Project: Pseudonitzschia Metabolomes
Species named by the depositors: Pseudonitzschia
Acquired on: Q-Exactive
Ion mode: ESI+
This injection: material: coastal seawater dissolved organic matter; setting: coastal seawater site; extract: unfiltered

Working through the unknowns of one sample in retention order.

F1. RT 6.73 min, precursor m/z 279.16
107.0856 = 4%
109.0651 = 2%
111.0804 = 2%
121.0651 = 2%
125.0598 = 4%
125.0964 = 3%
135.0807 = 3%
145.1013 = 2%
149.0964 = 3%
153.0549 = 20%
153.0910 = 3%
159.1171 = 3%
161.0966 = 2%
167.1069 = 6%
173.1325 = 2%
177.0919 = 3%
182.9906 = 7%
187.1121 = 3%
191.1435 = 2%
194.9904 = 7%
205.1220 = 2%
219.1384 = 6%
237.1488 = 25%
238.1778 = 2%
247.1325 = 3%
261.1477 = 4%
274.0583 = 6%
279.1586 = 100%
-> Reads as calcium adduct ion (CaC11H26N3ONa+).

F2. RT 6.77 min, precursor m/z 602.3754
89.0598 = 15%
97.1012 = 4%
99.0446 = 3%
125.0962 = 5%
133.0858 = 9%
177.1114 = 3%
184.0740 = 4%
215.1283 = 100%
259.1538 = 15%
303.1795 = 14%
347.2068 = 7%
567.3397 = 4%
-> Low-mass fragments fit 133.0858 C6H13O3+, 125.0962 C8H13O+, 89.0598 C4H9O2+. Often a marker: 89.0598 (polyethylene glycol unit); isomers are possible. No formula scored well. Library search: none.

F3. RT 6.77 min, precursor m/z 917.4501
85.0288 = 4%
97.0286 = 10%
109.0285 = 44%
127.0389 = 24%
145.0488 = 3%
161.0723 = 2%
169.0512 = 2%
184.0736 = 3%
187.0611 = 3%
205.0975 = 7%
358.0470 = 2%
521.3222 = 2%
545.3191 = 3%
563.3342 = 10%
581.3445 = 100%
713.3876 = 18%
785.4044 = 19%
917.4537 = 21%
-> Low-mass fragments fit 127.0389 C6H7O3+, 109.0285 C6H5O2+, 97.0286 C5H5O2+. No formula scored well. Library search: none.

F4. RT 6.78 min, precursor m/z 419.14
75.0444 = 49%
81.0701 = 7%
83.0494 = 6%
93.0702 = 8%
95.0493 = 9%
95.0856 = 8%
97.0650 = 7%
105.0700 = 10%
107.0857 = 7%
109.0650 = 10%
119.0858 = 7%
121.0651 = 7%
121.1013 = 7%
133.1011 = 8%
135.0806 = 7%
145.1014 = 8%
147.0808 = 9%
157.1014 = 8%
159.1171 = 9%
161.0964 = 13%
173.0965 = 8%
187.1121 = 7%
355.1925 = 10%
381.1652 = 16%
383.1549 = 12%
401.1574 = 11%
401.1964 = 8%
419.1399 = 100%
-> Low-mass fragments fit 159.1171 C12H15+, 157.1014 C12H13+, 145.1014 C11H13+, 135.0806 C9H11O+, 133.1011 C10H13+, 121.1013 C9H13+, 121.0651 C8H9O+, 119.0858 C9H11+, 109.0650 C7H9O+, 107.0857 C8H11+, 105.0700 C8H9+, 97.0650 C6H9O+, 95.0856 C7H11+, 95.0493 C6H7O+, 93.0702 C7H9+, 83.0494 C5H7O+, 81.0701 C6H9+, 75.0444 C3H7O2+. No formula scored well. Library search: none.

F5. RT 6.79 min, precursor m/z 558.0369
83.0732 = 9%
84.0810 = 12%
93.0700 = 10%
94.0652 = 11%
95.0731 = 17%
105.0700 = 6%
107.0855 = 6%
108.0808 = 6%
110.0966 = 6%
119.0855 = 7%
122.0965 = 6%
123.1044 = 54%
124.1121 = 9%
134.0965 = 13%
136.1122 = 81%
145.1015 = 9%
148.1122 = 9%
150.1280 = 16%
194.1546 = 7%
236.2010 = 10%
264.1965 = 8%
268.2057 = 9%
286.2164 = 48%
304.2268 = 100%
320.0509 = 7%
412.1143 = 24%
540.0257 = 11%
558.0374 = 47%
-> Low-mass fragments fit 150.1280 C10H16N+, 148.1122 C10H14N+, 145.1015 C11H13+, 136.1122 C9H14N+, 134.0965 C9H12N+, 124.1121 C8H14N+, 122.0965 C8H12N+, 119.0855 C9H11+, 110.0966 C7H12N+, 108.0808 C7H10N+, 107.0855 C8H11+, 105.0700 C8H9+, 94.0652 C6H8N+, 93.0700 C7H9+, 84.0810 C5H10N+. No formula scored well. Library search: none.

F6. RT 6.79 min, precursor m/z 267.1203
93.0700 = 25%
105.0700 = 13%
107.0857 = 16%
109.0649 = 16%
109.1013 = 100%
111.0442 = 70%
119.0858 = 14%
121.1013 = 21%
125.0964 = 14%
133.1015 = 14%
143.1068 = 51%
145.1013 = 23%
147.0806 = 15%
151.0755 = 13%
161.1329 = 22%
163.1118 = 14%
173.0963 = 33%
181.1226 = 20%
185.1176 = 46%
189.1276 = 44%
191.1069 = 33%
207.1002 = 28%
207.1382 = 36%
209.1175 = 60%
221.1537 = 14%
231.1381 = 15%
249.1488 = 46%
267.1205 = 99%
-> Low-mass fragments fit 143.1068 C8H15O2+, 125.0964 C8H13O+, 121.1013 C9H13+, 111.0442 C6H7O2+, 109.1013 C8H13+, 109.0649 C7H9O+, 107.0857 C8H11+, 105.0700 C8H9+, 93.0700 C7H9+. No formula scored well. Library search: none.

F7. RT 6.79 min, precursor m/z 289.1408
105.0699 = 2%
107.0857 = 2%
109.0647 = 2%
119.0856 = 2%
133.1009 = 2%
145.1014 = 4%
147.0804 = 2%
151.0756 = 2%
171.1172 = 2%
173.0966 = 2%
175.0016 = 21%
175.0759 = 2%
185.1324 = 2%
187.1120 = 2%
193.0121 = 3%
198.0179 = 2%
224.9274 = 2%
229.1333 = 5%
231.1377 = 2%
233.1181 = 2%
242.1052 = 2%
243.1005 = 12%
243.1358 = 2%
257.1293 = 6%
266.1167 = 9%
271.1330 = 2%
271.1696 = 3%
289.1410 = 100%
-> Low-mass fragments fit 145.1014 C11H13+, 133.1009 C10H13+, 119.0856 C9H11+, 109.0647 C7H9O+, 107.0857 C8H11+, 105.0699 C8H9+. No formula scored well. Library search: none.

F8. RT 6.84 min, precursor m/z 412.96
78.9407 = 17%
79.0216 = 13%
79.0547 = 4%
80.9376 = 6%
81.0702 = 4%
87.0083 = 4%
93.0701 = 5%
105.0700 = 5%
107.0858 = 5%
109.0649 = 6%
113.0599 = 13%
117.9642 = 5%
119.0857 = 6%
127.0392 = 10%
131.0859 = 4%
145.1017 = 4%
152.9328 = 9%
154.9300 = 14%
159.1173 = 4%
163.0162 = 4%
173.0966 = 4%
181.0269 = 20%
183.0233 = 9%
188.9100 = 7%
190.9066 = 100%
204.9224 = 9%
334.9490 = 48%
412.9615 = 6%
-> Low-mass fragments fit 127.0392 C6H7O3+, 119.0857 C9H11+, 113.0599 C6H9O2+, 109.0649 C7H9O+, 105.0700 C8H9+, 93.0701 C7H9+. No formula scored well. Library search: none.

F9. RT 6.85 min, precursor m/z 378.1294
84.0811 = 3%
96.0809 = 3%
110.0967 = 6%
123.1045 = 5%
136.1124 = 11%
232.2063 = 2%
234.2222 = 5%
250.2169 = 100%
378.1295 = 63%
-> Low-mass fragments fit 136.1124 C9H14N+, 110.0967 C7H12N+. No formula scored well. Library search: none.

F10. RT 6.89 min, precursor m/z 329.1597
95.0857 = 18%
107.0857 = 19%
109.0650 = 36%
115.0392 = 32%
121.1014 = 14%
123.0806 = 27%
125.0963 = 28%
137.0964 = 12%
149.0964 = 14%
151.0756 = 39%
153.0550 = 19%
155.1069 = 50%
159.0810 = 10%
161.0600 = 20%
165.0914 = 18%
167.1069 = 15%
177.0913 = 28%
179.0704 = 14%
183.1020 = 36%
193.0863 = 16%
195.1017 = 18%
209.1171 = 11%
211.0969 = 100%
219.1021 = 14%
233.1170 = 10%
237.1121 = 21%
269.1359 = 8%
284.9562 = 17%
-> Low-mass fragments fit 165.0914 C10H13O2+, 155.1069 C9H15O2+, 153.0550 C8H9O3+, 149.0964 C10H13O+, 137.0964 C9H13O+, 125.0963 C8H13O+, 123.0806 C8H11O+, 121.1014 C9H13+, 115.0392 C5H7O3+, 109.0650 C7H9O+, 107.0857 C8H11+, 95.0857 C7H11+. No formula scored well. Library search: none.

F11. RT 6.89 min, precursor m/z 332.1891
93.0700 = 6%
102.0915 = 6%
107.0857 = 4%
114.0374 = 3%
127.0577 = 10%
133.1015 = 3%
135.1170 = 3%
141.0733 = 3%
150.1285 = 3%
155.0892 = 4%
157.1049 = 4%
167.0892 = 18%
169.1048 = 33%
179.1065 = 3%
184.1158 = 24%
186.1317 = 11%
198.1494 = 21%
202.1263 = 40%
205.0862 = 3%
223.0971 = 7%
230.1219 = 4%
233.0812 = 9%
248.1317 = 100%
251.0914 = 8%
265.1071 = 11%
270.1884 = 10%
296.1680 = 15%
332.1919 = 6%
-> Low-mass fragments fit 102.0915 C5H12NO+, 93.0700 C7H9+. No formula scored well. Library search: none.

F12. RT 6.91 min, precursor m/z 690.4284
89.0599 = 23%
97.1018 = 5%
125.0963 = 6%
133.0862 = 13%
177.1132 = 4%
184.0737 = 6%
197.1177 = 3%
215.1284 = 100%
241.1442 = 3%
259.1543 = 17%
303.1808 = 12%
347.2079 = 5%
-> Low-mass fragments fit 133.0862 C6H13O3+, 125.0963 C8H13O+, 97.1018 C7H13+, 89.0599 C4H9O2+. Often a marker: 89.0599 (polyethylene glycol unit); isomers are possible. No formula scored well. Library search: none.

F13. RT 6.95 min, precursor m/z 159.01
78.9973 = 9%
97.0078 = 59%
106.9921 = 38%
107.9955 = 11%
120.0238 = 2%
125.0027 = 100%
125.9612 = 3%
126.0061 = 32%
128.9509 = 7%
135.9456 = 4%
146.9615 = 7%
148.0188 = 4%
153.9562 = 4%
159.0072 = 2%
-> Reads as calcium adduct ion (CaC6H5N3+).

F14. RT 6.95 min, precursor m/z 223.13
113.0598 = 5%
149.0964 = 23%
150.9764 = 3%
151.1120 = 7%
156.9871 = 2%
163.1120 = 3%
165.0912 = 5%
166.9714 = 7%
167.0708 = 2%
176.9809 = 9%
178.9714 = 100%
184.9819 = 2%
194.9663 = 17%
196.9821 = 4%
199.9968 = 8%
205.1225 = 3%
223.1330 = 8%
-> Low-mass fragments fit 151.1120 C10H15O+, 149.0964 C10H13O+. No formula scored well. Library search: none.

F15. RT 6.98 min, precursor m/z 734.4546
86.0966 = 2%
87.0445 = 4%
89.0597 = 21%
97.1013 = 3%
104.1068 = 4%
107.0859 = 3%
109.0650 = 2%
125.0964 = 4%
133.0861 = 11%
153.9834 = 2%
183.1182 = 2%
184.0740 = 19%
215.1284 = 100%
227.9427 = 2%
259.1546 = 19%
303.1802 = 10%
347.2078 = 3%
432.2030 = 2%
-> Low-mass fragments fit 133.0861 C6H13O3+, 89.0597 C4H9O2+. Often a marker: 89.0597 (polyethylene glycol unit); isomers are possible. No formula scored well. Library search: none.

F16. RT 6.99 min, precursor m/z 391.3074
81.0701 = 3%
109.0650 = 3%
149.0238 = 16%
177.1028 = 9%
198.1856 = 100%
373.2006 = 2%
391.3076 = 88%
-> No formula scored well. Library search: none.

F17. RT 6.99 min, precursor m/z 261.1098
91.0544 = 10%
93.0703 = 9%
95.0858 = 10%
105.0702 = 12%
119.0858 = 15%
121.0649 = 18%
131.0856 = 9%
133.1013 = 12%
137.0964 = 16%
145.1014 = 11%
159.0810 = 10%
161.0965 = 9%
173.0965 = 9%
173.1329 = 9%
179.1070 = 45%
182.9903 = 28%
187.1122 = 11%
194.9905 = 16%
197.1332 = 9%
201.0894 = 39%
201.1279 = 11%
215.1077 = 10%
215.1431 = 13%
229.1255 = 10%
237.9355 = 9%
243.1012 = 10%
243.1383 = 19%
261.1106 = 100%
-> Low-mass fragments fit 145.1014 C11H13+, 137.0964 C9H13O+, 133.1013 C10H13+, 131.0856 C10H11+, 121.0649 C8H9O+, 119.0858 C9H11+, 105.0702 C8H9+, 95.0858 C7H11+, 93.0703 C7H9+, 91.0544 C7H7+. Often a marker: 91.0544 (benzyl or tropylium); isomers are possible. No formula scored well. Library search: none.

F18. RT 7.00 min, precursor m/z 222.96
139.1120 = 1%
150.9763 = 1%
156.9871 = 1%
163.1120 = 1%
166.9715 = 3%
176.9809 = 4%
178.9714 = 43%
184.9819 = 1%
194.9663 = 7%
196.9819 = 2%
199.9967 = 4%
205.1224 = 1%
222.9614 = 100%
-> Likely inorganic or metal-containing ion.

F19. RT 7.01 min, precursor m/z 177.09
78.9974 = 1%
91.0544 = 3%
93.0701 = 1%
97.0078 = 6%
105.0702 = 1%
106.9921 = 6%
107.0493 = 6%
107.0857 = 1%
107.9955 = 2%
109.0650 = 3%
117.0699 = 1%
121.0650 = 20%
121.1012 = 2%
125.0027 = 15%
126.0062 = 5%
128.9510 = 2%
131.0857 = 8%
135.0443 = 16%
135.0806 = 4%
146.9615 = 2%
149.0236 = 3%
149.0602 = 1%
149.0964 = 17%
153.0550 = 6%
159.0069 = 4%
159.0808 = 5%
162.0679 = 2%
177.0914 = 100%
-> Low-mass fragments fit 149.0964 C10H13O+, 135.0806 C9H11O+, 131.0857 C10H11+, 121.1012 C9H13+, 121.0650 C8H9O+, 117.0699 C9H9+, 109.0650 C7H9O+, 107.0857 C8H11+, 107.0493 C7H7O+, 105.0702 C8H9+, 93.0701 C7H9+, 91.0544 C7H7+. No formula scored well. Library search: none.
